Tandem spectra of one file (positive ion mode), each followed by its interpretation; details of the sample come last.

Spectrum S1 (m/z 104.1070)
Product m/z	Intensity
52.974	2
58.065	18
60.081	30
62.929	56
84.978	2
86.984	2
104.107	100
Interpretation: Ion formula C5H14NO+; adduct and structure open. May be an in-source fragment. It comes off at 3.0 min.

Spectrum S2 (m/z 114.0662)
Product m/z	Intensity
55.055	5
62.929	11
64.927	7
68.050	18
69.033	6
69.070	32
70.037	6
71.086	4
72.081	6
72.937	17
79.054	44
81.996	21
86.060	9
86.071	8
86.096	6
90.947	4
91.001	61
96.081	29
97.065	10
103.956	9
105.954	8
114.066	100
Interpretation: Ion formula C4H8N3O+; adduct and structure open. This scan alone may not settle the call. It comes off at 3.0 min.

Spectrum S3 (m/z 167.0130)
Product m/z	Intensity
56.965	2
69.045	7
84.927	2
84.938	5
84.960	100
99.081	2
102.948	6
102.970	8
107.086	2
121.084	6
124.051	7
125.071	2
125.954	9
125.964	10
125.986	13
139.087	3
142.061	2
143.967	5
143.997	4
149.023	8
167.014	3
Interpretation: Likely inorganic or metal-containing ion. It comes off at 3.0 min.

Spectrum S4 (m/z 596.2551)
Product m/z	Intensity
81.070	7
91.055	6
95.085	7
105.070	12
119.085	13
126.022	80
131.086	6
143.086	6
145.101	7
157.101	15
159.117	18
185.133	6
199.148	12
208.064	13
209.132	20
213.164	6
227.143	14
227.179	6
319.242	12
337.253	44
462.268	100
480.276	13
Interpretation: Tentative composition C26H46NO10S2+. Likely class: Steroids and steroid derivatives. It comes off at 3.0 min.
Fragment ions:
- 81.070: C6H9+
- 91.055: C7H7+
- 95.085: C7H11+
- 105.070: C8H9+
- 119.085: C9H11+
- 126.022: C2H8NO3S+
- 131.086: C10H11+
- 143.086: C11H11+
- 145.101: C11H13+
- 157.101: C12H13+
- 159.117: C12H15+
- 185.133: C14H17+
- 199.148: C15H19+
- 208.064: C7H14NO4S+
- 209.132: C16H17+
- 213.164: C16H21+
- 227.143: C16H19O+
- 227.179: C17H23+
- 319.242: C24H31+
- 337.253: C24H33O+

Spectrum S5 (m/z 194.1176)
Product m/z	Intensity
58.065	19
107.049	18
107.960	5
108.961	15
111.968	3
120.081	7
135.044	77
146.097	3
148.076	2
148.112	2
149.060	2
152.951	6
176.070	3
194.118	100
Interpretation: [M]+ of C11H16NO2; best candidate, uncertain: (4-carboxyphenyl)methyl-trimethylazanium, C[N+](C)(C)Cc1ccc(C(=O)O)cc1. It comes off at 3.1 min.
Fragment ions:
- 58.065: C3H8N+
- 107.049: C7H7O+
- 120.081: C8H10N+
- 135.044: C8H7O2+
- 194.118: precursor
Structure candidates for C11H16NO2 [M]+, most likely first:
- 54% (4-carboxyphenyl)methyl-trimethylazanium, C[N+](C)(C)Cc1ccc(C(=O)O)cc1
- 6% (3-carboxyphenyl)methyl-trimethylazanium, C[N+](C)(C)Cc1cccc(C(=O)O)c1
- 40% something else

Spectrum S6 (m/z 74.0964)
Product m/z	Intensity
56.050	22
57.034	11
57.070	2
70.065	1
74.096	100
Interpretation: Tentative composition C4H12N+. May be an in-source fragment. It comes off at 3.1 min.

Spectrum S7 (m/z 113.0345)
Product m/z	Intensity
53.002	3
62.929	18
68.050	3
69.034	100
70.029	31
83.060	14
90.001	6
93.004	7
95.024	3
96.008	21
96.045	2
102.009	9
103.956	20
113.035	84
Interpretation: Ion formula C4H5N2O2+; adduct and structure open. It comes off at 3.1 min.

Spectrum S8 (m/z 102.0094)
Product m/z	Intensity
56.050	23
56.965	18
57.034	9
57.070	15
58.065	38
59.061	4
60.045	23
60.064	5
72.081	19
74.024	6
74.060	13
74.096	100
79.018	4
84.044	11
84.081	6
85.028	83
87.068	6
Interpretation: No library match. Formula: undetermined. It comes off at 3.1 min.

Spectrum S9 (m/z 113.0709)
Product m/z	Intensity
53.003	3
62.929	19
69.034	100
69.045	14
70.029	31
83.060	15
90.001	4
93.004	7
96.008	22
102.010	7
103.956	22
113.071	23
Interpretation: Likely formula C5H8N2O ([M+H]+, ion C5H9N2O+). It comes off at 3.1 min.
Fragment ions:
- 69.034: C4H5O+
- 69.045: C3H5N2+
- 70.029: C3H4NO+
- 83.060: C4H7N2+
- 113.071: precursor
Structure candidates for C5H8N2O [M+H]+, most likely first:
- 14% 2H-pyrimidin-1-ylmethanol, OCN1C=CC=NC1
- 3% 1H-pyrazin-4-ylmethanol, OCN1C=CNC=C1
- 83% something else

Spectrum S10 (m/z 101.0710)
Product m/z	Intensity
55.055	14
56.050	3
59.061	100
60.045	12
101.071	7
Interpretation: Likely formula C4H8N2O ([M+H]+, ion C4H9N2O+). Likely class: Carboxylic acids and derivatives. It comes off at 3.1 min.
Fragment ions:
- 59.061: C2H7N2+
- 60.045: C2H6NO+
- 101.071: precursor
Structure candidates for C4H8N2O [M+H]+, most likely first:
- 10% N-(1-aminoethylidene)acetamide, CC(=O)N=C(C)N
- 5% N-(methyliminomethyl)acetamide, CN=CNC(C)=O
- 85% something else

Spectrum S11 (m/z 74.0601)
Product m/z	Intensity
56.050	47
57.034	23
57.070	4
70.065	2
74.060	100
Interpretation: [M+H]+ of C3H7NO; best candidate, uncertain: Aminoacetone, CC(=O)CN. It comes off at 3.1 min.
Fragment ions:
- 56.050: C3H6N+
- 57.034: C3H5O+
- 74.060: precursor
Structure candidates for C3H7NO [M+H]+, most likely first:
- 52% Aminoacetone, CC(=O)CN
- 48% something else

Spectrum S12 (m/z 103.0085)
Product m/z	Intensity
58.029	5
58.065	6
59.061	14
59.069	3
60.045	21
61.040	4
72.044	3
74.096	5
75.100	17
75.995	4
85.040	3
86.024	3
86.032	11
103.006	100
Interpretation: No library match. Formula: undetermined. By mass alone: 58.029 C2H4NO+. It comes off at 3.1 min.

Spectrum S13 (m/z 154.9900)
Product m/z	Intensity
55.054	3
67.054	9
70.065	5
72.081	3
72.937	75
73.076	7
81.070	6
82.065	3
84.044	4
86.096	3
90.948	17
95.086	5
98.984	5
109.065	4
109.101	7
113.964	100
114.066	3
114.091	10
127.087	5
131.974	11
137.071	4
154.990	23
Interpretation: Likely iron adduct ion: FeC4H7N2O+. It comes off at 3.2 min.

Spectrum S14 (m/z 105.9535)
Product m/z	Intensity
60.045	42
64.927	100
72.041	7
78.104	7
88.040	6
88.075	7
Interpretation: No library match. Formula: undetermined. It comes off at 3.2 min.

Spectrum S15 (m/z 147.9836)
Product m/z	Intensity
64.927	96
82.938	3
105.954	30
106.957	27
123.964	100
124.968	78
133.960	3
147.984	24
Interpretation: Likely inorganic or metal-containing ion. It comes off at 3.2 min.

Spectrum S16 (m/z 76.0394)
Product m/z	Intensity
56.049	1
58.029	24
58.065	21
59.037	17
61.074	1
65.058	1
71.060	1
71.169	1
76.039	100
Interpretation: Likely formula C2H5NO2 ([M+H]+, ion C2H6NO2+). It comes off at 3.2 min.
Fragment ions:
- 58.029: C2H4NO+
- 76.039: precursor
Structure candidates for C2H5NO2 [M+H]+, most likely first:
- 44% Glycine, NCC(=O)O
- 56% something else

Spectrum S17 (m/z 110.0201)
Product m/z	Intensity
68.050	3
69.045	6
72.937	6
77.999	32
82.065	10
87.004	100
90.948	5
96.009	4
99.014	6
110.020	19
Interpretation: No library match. Formula: undetermined. It comes off at 3.2 min.

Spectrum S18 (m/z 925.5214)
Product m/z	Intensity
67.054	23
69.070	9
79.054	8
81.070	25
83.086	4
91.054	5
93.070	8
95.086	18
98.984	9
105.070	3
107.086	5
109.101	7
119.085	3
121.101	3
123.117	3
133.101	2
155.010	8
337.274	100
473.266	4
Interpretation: Tentative composition C45H83O15P2+. It comes off at 3.2 min.
Fragment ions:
- 67.054: C5H7+
- 69.070: C5H9+
- 79.054: C6H7+
- 81.070: C6H9+
- 83.086: C6H11+
- 91.054: C7H7+
- 93.070: C7H9+
- 95.086: C7H11+
- 98.984: H4O4P+
- 107.086: C8H11+
- 109.101: C8H13+
- 155.010: C3H8O5P+
- 337.274: C21H37O3+
Structure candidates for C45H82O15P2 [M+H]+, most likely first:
- 30% CCCCCC=CCC=CCCCCCCCC(=O)OCC(O)COP(=O)(O)OCC(O)COP(=O)(O)OCC(O)COC(=O)CCCCCCCC=CCC=CCCCCC
- 70% something else

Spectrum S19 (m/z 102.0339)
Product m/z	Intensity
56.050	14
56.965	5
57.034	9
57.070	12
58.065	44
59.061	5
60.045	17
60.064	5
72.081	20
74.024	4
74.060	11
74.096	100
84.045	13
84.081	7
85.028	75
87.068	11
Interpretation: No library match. Formula: undetermined. It comes off at 3.2 min.

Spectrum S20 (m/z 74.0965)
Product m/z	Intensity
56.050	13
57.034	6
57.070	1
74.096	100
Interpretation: Tentative composition C4H12N+. May be an in-source fragment. It comes off at 3.3 min.

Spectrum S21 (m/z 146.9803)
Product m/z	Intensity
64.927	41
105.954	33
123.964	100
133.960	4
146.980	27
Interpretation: Likely inorganic or metal-containing ion. It comes off at 3.3 min.

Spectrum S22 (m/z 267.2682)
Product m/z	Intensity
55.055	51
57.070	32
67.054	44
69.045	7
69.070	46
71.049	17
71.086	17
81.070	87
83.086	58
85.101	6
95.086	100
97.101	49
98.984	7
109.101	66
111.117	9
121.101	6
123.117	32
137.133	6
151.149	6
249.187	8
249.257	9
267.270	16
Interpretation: Ion formula C18H35O+; adduct and structure open. It comes off at 3.3 min.
Fragment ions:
- 55.055: C4H7+
- 57.070: C4H9+
- 67.054: C5H7+
- 69.070: C5H9+
- 71.049: C4H7O+
- 71.086: C5H11+
- 81.070: C6H9+
- 83.086: C6H11+
- 85.101: C6H13+
- 95.086: C7H11+
- 97.101: C7H13+
- 109.101: C8H13+
- 111.117: C8H15+
- 121.101: C9H13+
- 123.117: C9H15+
- 137.133: C10H17+
- 151.149: C11H19+
- 249.257: C18H33+
- 267.270: precursor

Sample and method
Instrument: Q Exactive
Run type: blank
Method: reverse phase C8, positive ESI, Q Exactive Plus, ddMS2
Project: Mice GIMap Large-Intestine Positive
Accession: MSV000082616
